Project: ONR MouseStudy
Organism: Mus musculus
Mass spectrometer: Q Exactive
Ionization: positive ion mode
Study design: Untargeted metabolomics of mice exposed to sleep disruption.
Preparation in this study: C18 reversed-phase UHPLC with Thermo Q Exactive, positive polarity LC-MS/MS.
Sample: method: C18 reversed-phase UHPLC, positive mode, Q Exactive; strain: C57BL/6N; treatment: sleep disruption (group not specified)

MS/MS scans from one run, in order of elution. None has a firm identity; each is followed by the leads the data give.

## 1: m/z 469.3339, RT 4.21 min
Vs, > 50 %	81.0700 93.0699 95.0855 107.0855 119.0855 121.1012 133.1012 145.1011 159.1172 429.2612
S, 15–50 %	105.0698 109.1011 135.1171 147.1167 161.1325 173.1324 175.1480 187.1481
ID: Ion C30H45O4+, likely [M+H]+ of C30H44O4; structure open. Likely class: Prenol lipids.
Peak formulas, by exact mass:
  187.1481 = C14H19+
  175.1480 = C13H19+
  173.1324 = C13H17+
  161.1325 = C12H17+
  159.1172 = C12H15+
  147.1167 = C11H15+
  145.1011 = C11H13+
  135.1171 = C10H15+
  119.0855 = C9H11+
  109.1011 = C8H13+
  107.0855 = C8H11+
  105.0698 = C8H9+
  95.0855 = C7H11+
  93.0699 = C7H9+
  81.0700 = C6H9+
Possible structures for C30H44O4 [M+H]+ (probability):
  CC1(C(=O)O)CCC2(C)CCC3(C)C(=C2C1)CC(=O)C1C2(C)CCC(=O)C(C)(C)C2CCC13C: 8%
  CC1(C)CCC23CCC4(C)C(CCC5C6(C)CC(=O)C(=O)C(C)(C)C6CCC54C)C2C1OC3=O: 3%
  not listed: 89%

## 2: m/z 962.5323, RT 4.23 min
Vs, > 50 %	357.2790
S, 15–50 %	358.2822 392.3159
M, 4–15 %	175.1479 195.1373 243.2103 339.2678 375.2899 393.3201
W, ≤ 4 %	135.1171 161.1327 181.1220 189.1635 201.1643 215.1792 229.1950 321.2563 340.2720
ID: Tentatively Ursodeoxycholic acid 3-sulfate, CC(CCC(=O)O)C1CCC2C3C(O)CC4CC(OS(=O)(=O)O)CCC4(C)C3CCC12C or a related isomer (C24H40O7S, [2M+NH4]+). This ion alone may not settle the call.
Peak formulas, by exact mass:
  392.3159 = C24H42NO3+
  357.2790 = C24H37O2+
  339.2678 = C24H35O+
  243.2103 = C18H27+
  195.1373 = C12H19O2+
  175.1479 = C13H19+

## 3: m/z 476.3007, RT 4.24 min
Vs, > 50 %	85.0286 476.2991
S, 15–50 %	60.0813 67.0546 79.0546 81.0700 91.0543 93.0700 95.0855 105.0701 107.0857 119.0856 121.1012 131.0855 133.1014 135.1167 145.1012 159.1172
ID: Tentatively the lipid CAR 20:6;O2 (C27H41NO6, [M+H]+).
Peak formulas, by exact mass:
  476.2991 = C27H42NO6+ (precursor)
  159.1172 = C12H15+
  145.1012 = C11H13+
  135.1167 = C10H15+
  131.0855 = C10H11+
  119.0856 = C9H11+
  107.0857 = C8H11+
  105.0701 = C8H9+
  95.0855 = C7H11+
  93.0700 = C7H9+
  91.0543 = C7H7+
  85.0286 = C4H5O2+
  81.0700 = C6H9+
  79.0546 = C6H7+
  67.0546 = C5H7+
  60.0813 = C3H10N+

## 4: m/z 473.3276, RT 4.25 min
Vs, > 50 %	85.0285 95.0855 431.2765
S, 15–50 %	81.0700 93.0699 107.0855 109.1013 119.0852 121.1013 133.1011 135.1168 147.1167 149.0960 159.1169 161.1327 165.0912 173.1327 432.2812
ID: Ion C29H45O5+, likely [M+H]+ of C29H44O5; structure open. This scan alone may not settle the call.
Peak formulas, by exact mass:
  431.2765 = C26H39O5+
  173.1327 = C13H17+
  165.0912 = C10H13O2+
  161.1327 = C12H17+
  159.1169 = C12H15+
  149.0960 = C10H13O+
  147.1167 = C11H15+
  135.1168 = C10H15+
  119.0852 = C9H11+
  109.1013 = C8H13+
  107.0855 = C8H11+
  95.0855 = C7H11+
  93.0699 = C7H9+
  85.0285 = C4H5O2+
  81.0700 = C6H9+

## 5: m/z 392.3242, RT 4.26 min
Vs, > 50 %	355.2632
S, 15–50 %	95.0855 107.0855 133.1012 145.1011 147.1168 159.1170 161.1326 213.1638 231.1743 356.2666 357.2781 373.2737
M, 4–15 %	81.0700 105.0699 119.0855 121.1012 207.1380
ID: Small ions: 161.1326 C12H17+, 159.1170 C12H15+, 147.1168 C11H15+, 145.1011 C11H13+, 119.0855 C9H11+, 107.0855 C8H11+, 105.0699 C8H9+, 95.0855 C7H11+, 81.0700 C6H9+.

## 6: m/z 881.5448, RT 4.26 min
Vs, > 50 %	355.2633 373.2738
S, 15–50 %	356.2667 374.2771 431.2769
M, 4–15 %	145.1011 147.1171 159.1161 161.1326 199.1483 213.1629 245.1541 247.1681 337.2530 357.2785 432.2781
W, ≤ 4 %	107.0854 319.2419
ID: Ion formula probably C49H78NaO12+. This ion alone may not settle the call.
Peak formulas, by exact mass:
  337.2530 = C24H33O+
  245.1541 = C16H21O2+
  199.1483 = C15H19+
  161.1326 = C12H17+
  159.1161 = C12H15+
  147.1171 = C11H15+
  145.1011 = C11H13+

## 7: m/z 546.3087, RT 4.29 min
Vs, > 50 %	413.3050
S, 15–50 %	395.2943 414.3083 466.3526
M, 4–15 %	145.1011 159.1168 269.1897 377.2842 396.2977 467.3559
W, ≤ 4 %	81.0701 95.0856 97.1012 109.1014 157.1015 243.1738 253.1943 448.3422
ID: The ion is C27H48NO8S+.

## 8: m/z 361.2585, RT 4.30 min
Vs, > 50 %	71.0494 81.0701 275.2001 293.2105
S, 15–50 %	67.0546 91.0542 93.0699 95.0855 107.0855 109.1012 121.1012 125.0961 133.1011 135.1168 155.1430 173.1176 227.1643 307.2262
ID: Tentatively the lipid FA 18:1;O4 methyl ester (C19H36O6, [M+H]+).
Peak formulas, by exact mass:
  307.2262 = C19H31O3+
  293.2105 = C18H29O3+
  275.2001 = C18H27O2+
  227.1643 = C13H23O3+
  173.1176 = C9H17O3+
  155.1430 = C10H19O+
  135.1168 = C10H15+
  125.0961 = C8H13O+
  109.1012 = C8H13+
  107.0855 = C8H11+
  95.0855 = C7H11+
  93.0699 = C7H9+
  91.0542 = C7H7+
  81.0701 = C6H9+
  71.0494 = C4H7O+
  67.0546 = C5H7+

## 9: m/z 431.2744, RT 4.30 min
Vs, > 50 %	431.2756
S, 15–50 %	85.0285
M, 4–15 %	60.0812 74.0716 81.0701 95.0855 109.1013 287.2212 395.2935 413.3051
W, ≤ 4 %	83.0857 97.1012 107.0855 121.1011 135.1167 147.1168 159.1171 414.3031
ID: Tentatively Muricholic acid, CC(CCC(=O)O)C1CCC2C3C(O)C(O)C4CC(O)CCC4(C)C3CCC12C or a related isomer (C24H40O5, [M+Na]+). This scan alone may not settle the call.
Peak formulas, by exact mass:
  431.2756 = C24H40NaO5+ (precursor)
  287.2212 = C16H31O4+
  159.1171 = C12H15+
  147.1168 = C11H15+
  135.1167 = C10H15+
  109.1013 = C8H13+
  107.0855 = C8H11+
  97.1012 = C7H13+
  95.0855 = C7H11+
  85.0285 = C4H5O2+
  83.0857 = C6H11+
  81.0701 = C6H9+
Possible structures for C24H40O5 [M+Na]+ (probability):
  Muricholic acid, CC(CCC(=O)O)C1CCC2C3C(O)C(O)C4CC(O)CCC4(C)C3CCC12C: 10%
  3alpha,11beta,12beta-Trihydroxy-5beta-cholan-24-oic Acid, CC(CCC(=O)O)C1CCC2C3CCC4CC(O)CCC4(C)C3C(O)C(O)C12C: 6%
  1,3,12-Trihydroxycholan-24-oic acid, CC(CCC(=O)O)C1CCC2C3CCC4CC(O)CC(O)C4(C)C3CC(O)C12C: 4%
  3beta,5alpha,6beta-Trihydroxycholan-24-oic Acid, CC(CCC(=O)O)C1CCC2C3CC(O)C4(O)CC(O)CCC4(C)C3CCC12C: 3%
  not listed: 77%

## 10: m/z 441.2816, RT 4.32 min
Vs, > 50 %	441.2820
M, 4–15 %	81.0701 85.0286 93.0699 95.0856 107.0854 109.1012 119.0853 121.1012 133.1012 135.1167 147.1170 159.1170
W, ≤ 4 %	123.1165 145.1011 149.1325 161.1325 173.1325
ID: Small ions: 173.1325 C13H17+, 161.1325 C12H17+, 159.1170 C12H15+, 149.1325 C11H17+, 147.1170 C11H15+, 145.1011 C11H13+, 135.1167 C10H15+, 123.1165 C9H15+, 119.0853 C9H11+, 109.1012 C8H13+, 107.0854 C8H11+, 95.0856 C7H11+, 93.0699 C7H9+, 85.0286 C4H5O2+, 81.0701 C6H9+.

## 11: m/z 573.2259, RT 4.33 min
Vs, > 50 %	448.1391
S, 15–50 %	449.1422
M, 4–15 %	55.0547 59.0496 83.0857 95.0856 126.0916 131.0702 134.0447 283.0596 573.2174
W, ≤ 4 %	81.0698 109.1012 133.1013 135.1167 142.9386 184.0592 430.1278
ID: Small ions: 83.0857 C6H11+, 59.0496 C3H7O+, 55.0547 C4H7+.

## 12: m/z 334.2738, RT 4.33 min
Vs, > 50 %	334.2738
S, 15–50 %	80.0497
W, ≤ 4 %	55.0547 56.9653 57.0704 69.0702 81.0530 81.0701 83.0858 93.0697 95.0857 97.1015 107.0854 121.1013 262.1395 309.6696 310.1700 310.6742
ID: Tentatively 16-pyridin-1-ium-1-ylhexadecanoic acid, O=C(O)CCCCCCCCCCCCCCC[n+]1ccccc1 or a related isomer (C21H36NO2, [M]+).
Peak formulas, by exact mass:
  334.2738 = C21H36NO2+ (precursor)
  97.1015 = C7H13+
  95.0857 = C7H11+
  83.0858 = C6H11+
  81.0701 = C6H9+
  80.0497 = C5H6N+
  69.0702 = C5H9+
  57.0704 = C4H9+
Possible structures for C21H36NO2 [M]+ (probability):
  16-pyridin-1-ium-1-ylhexadecanoic acid, O=C(O)CCCCCCCCCCCCCCC[n+]1ccccc1: 60%
  not listed: 40%

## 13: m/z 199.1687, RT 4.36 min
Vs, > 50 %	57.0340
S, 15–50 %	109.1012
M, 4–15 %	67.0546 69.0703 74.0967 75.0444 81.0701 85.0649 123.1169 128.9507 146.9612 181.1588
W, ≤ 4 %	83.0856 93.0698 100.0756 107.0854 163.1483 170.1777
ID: Ion C12H23O2+, likely [M+H]+ of C12H22O2; structure open.
Peak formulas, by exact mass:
  181.1588 = C12H21O+
  123.1169 = C9H15+
  109.1012 = C8H13+
  85.0649 = C5H9O+
  81.0701 = C6H9+
  75.0444 = C3H7O2+
  69.0703 = C5H9+
  67.0546 = C5H7+
  57.0340 = C3H5O+

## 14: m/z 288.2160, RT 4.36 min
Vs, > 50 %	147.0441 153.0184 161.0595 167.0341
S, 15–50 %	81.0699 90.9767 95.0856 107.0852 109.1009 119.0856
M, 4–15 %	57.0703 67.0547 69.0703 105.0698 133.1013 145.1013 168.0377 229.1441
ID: The ion is C15H30NO4+. This scan alone may not settle the call.

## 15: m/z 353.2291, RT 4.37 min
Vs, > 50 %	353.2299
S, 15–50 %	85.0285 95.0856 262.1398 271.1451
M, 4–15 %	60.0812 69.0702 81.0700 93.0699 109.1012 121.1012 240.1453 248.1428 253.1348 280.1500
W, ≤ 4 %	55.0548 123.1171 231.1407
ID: Ion C18H34NaO5+, likely [M+Na]+ of C18H34O5; structure open.

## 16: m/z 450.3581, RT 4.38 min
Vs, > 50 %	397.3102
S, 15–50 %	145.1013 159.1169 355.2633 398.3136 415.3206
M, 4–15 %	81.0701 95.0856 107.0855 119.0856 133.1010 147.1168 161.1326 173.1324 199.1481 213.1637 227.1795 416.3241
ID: Ion C27H48NO4+, likely [M+NH4]+ of C27H44O4; structure open. Likely class: Steroids and steroid derivatives.
Peak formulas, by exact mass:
  415.3206 = C27H43O3+
  397.3102 = C27H41O2+
  355.2633 = C24H35O2+
  227.1795 = C17H23+
  213.1637 = C16H21+
  199.1481 = C15H19+
  173.1324 = C13H17+
  161.1326 = C12H17+
  159.1169 = C12H15+
  147.1168 = C11H15+
  145.1013 = C11H13+
  119.0856 = C9H11+
  107.0855 = C8H11+
  95.0856 = C7H11+
  81.0701 = C6H9+
Possible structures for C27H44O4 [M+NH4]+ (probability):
  3beta,7alpha-Dihydroxy-5-cholestenoate, CC(CCCC(C)C1CCC2C3C(O)C=C4CC(O)CCC4(C)C3CCC12C)C(=O)O: 17%
  CC(CCCC(C)C1CCC2C3=CCC4CC(O)CCC4(C)C3CC(O)C21C)C(=O)O (in silico): 3%
  not listed: 80%

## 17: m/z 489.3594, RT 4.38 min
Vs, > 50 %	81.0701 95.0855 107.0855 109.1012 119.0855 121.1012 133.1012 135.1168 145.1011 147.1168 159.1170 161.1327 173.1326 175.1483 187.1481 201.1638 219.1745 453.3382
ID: Ion C30H49O5+, likely [M+H]+ of C30H48O5; structure open.
Peak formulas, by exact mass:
  453.3382 = C30H45O3+
  219.1745 = C15H23O+
  201.1638 = C15H21+
  187.1481 = C14H19+
  175.1483 = C13H19+
  173.1326 = C13H17+
  161.1327 = C12H17+
  159.1170 = C12H15+
  147.1168 = C11H15+
  145.1011 = C11H13+
  135.1168 = C10H15+
  119.0855 = C9H11+
  109.1012 = C8H13+
  107.0855 = C8H11+
  95.0855 = C7H11+
  81.0701 = C6H9+

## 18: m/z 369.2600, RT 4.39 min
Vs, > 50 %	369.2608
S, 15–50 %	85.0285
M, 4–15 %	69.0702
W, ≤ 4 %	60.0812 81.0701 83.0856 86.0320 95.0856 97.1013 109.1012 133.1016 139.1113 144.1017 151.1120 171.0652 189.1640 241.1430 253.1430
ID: Ion formula probably C19H38NaO5+.
Peak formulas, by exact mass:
  369.2608 = C19H38NaO5+ (precursor)
  241.1430 = C11H22NaO4+
  189.1640 = C14H21+
  139.1113 = C9H15O+
  109.1012 = C8H13+
  97.1013 = C7H13+
  95.0856 = C7H11+
  85.0285 = C4H5O2+
  83.0856 = C6H11+
  81.0701 = C6H9+
  69.0702 = C5H9+

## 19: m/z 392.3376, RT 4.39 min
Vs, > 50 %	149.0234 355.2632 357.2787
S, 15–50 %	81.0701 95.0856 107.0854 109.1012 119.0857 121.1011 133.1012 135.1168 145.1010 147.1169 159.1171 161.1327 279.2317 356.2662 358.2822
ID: Small ions: 161.1327 C12H17+, 159.1171 C12H15+, 147.1169 C11H15+, 145.1010 C11H13+, 135.1168 C10H15+, 119.0857 C9H11+, 109.1012 C8H13+, 107.0854 C8H11+, 95.0856 C7H11+, 81.0701 C6H9+.

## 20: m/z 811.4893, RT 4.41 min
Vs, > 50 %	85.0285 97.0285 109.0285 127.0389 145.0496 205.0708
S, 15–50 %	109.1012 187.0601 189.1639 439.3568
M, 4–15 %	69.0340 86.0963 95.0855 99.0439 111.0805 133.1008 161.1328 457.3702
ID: Small ions: 161.1328 C12H17+, 109.1012 C8H13+, 95.0855 C7H11+, 86.0963 C5H12N+, 85.0285 C4H5O2+.

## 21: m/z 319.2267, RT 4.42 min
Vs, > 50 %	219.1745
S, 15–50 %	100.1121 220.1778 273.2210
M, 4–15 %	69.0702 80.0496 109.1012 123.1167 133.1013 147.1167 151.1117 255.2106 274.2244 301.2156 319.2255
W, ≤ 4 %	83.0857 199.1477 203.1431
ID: Ion C20H31O3+, likely [M+H]+ of C20H30O3; structure open.
Peak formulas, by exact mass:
  319.2255 = C20H31O3+ (precursor)
  301.2156 = C20H29O2+
  273.2210 = C19H29O+
  255.2106 = C19H27+
  219.1745 = C15H23O+
  151.1117 = C10H15O+
  147.1167 = C11H15+
  123.1167 = C9H15+
  109.1012 = C8H13+
  69.0702 = C5H9+

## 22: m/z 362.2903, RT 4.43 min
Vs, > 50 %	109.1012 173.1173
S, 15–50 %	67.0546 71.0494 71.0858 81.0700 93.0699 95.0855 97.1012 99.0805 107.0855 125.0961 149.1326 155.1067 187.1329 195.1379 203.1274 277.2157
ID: Ion C19H40NO5+, likely [M+NH4]+ of C19H36O5; structure open. Likely class: Fatty Acyls.
Peak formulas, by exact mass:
  277.2157 = C18H29O2+
  203.1274 = C10H19O4+
  195.1379 = C12H19O2+
  187.1329 = C10H19O3+
  173.1173 = C9H17O3+
  155.1067 = C9H15O2+
  149.1326 = C11H17+
  125.0961 = C8H13O+
  109.1012 = C8H13+
  107.0855 = C8H11+
  99.0805 = C6H11O+
  97.1012 = C7H13+
  95.0855 = C7H11+
  93.0699 = C7H9+
  81.0700 = C6H9+
  71.0858 = C5H11+
  71.0494 = C4H7O+
  67.0546 = C5H7+

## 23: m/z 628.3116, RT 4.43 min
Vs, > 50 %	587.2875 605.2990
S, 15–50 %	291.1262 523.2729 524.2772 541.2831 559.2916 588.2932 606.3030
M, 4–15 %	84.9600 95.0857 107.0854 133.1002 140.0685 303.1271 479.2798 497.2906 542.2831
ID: Ion formula probably C33H43N5NaO6+. This ion alone may not settle the call.
Peak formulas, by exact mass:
  542.2831 = C30H39N4NaO4+•
  541.2831 = C32H37N4O4+
  523.2729 = C32H35N4O3+
  303.1271 = C9H20N4NaO6+
  140.0685 = C5H11NNaO2+
  107.0854 = C8H11+
  95.0857 = C7H11+

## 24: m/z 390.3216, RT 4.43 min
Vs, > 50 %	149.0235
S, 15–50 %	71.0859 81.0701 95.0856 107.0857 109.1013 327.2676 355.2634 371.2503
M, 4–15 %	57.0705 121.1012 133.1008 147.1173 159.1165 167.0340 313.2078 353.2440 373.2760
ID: The ion is C21H44NO5+. This scan alone may not settle the call.

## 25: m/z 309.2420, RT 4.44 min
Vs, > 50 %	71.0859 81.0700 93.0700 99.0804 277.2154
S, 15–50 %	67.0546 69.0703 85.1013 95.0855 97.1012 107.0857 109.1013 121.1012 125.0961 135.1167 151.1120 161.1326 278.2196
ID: Probably FA 18:3;O methyl ester, C19H32O3, as [M+H]+.
Peak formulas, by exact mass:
  277.2154 = C18H29O2+
  161.1326 = C12H17+
  151.1120 = C10H15O+
  135.1167 = C10H15+
  125.0961 = C8H13O+
  109.1013 = C8H13+
  107.0857 = C8H11+
  99.0804 = C6H11O+
  97.1012 = C7H13+
  95.0855 = C7H11+
  93.0700 = C7H9+
  85.1013 = C6H13+
  81.0700 = C6H9+
  71.0859 = C5H11+
  69.0703 = C5H9+
  67.0546 = C5H7+
